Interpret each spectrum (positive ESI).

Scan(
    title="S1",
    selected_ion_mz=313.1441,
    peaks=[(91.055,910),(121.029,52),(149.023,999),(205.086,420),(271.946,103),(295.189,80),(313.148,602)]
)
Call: Tentative formulas, best first: C19H21O4+ (score 0.78, explains 82%). Top candidate: [M+H]+ of C19H20O4. Assuming C19H21O4+: peaks explained: 205.086 C12H13O3+, 149.023 C8H5O3+, 121.029 C7H5O2+, 91.055 C7H7+. RT = 132 s

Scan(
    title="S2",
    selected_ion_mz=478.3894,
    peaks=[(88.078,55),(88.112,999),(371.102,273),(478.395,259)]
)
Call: Ion formula probably C29H52NO4+. Confidence 0.81. RT = 133 s.
Peak formulas, by exact mass: 478.395 = C29H52NO4+ precursor; 88.112 = C5H14N+

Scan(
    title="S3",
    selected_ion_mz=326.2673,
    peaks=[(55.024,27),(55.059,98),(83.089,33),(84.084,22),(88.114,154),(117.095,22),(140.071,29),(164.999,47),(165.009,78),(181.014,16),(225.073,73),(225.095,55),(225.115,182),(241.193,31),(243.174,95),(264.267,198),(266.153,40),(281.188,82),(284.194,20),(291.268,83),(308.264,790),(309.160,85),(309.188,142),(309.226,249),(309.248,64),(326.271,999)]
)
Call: Ion formula probably C19H36NO3+. A better scan would help confirm this. RT = 135 s

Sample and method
Run details: run type: standard; material: lipid standards; method: reversed-phase LC-MS, positive mode, QTOF
Dataset: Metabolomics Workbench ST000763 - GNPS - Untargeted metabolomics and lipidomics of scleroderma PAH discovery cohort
